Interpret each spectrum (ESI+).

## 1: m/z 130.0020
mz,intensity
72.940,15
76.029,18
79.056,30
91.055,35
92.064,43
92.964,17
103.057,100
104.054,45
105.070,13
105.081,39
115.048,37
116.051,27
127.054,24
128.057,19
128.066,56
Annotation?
Formula: undetermined. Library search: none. RT = 4.0 min

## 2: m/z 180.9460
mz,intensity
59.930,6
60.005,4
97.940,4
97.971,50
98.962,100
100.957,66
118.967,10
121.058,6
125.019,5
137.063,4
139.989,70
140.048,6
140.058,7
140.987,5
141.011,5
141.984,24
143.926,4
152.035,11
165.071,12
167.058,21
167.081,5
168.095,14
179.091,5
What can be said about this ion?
Reads as inorganic or metal-containing ion. Estimated probability 0.80. RT = 4.0 min

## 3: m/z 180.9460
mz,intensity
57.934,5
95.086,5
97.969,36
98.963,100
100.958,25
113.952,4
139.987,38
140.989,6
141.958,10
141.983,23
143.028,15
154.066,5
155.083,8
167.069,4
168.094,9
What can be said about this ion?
Reads as inorganic or metal-containing ion. Estimated probability 0.80. RT = 4.0 min

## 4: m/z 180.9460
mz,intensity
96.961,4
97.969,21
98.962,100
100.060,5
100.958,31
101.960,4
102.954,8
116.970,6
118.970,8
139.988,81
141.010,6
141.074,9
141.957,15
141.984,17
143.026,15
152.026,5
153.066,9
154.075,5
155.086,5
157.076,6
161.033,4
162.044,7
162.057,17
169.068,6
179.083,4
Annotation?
Reads as inorganic or metal-containing ion. Estimated probability 0.80. RT = 4.0 min

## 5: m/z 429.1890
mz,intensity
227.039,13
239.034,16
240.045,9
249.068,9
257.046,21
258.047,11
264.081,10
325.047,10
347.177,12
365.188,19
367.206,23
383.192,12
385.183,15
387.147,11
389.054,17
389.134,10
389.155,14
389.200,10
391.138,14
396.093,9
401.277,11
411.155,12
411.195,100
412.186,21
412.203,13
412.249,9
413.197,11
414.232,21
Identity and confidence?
Best ion formula, uncertain: C22H30NaO7+. This scan alone may not settle the call. Some main peaks are unassigned, so the spectrum may be mixed. RT = 4.1 min

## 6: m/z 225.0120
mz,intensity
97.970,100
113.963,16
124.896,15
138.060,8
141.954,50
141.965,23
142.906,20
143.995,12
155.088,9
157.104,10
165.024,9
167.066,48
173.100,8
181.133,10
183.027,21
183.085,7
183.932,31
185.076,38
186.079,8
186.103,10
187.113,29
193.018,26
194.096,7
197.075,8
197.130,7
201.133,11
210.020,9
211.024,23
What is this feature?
Reads as inorganic or metal-containing ion. This scan alone may not settle the call. Estimated probability 0.78. RT = 4.1 min

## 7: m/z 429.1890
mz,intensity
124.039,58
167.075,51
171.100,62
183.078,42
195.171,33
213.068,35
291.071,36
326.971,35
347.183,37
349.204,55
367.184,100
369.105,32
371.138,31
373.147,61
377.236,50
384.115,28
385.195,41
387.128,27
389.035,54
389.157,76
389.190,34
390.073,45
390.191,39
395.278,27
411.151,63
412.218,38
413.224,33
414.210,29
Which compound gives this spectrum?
Best ion formula, uncertain: C22H30NaO7+. Some main peaks are unassigned, so the spectrum may be mixed. RT = 4.1 min

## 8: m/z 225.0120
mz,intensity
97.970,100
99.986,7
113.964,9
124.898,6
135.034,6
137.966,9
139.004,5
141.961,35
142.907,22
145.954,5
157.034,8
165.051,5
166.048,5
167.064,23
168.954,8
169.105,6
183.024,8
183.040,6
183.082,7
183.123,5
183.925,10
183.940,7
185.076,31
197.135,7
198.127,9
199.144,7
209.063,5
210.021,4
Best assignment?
Reads as inorganic or metal-containing ion. This scan alone may not settle the call. Estimated probability 0.78. RT = 4.1 min

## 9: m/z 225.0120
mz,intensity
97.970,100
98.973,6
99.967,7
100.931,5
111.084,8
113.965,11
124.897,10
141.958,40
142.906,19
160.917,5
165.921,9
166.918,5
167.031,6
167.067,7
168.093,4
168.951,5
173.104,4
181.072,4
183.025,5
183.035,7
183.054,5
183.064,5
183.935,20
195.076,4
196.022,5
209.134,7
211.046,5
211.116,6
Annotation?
Reads as inorganic or metal-containing ion. Estimated probability 0.80. RT = 4.1 min

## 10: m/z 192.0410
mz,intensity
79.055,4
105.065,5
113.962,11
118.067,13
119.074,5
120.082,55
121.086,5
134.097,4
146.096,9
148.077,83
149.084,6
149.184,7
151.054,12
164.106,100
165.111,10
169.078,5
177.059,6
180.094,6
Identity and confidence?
Formula: undetermined. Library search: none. RT = 4.1 min

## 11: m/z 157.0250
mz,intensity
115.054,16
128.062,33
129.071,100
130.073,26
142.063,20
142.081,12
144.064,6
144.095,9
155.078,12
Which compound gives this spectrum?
Formula: undetermined. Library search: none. RT = 4.1 min

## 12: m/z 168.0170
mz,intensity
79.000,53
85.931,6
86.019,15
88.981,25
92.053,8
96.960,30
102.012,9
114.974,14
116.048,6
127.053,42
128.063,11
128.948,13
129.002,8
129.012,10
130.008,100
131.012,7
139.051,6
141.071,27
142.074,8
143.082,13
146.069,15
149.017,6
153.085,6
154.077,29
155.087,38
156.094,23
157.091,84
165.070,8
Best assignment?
Formula: undetermined. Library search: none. RT = 4.1 min

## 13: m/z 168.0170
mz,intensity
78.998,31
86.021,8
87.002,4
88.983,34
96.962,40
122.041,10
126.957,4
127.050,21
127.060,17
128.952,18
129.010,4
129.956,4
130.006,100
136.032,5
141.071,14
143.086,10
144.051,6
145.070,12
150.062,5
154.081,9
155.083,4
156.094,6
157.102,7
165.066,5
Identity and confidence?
Formula: undetermined. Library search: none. RT = 4.2 min

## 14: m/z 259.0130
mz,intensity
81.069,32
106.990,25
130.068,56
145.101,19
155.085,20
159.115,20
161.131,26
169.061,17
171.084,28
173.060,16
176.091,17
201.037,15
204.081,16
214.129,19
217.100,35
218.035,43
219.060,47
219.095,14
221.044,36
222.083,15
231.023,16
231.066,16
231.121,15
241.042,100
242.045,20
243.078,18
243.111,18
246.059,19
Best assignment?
Formula: undetermined. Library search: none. RT = 4.2 min

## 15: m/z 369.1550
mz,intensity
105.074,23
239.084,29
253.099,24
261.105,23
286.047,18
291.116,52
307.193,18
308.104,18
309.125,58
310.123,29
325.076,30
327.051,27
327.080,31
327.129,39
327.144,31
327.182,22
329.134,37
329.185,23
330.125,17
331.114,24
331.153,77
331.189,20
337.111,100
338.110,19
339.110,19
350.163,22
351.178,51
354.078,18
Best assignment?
Precursor loses C2H2O to 327.144. Formula: undetermined. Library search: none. RT = 4.2 min

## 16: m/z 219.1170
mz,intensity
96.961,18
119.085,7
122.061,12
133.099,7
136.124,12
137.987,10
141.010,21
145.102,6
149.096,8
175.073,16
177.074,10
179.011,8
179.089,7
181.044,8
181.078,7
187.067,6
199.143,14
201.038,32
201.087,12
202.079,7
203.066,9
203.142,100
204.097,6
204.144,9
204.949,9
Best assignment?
Formula: undetermined. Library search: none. RT = 4.3 min

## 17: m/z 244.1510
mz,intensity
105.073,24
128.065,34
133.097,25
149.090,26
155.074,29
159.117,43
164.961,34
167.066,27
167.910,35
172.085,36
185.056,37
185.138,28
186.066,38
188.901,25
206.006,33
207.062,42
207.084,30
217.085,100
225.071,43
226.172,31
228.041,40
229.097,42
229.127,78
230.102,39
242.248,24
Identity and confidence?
Formula: undetermined. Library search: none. RT = 4.3 min

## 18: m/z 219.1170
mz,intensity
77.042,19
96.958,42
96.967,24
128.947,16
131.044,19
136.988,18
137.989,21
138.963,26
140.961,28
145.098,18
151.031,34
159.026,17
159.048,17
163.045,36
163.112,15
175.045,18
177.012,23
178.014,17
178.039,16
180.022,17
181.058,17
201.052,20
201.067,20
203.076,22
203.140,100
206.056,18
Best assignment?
Low-mass fragments fit 145.098 C6H13N2O2+. Formula: undetermined. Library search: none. RT = 4.3 min

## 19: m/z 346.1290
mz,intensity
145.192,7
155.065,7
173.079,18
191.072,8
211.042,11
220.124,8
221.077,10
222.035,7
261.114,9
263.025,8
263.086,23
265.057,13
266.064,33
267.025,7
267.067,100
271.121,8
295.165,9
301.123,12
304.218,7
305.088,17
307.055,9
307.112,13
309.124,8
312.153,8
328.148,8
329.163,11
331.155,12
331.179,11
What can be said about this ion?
Best ion formula, uncertain: C18H20NO6+. RT = 4.3 min

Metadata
Sample origin: Lecanicillium psalliotae
Instrument: Xevo TQ MS
Medium: brown rice
Strain: H35
Project: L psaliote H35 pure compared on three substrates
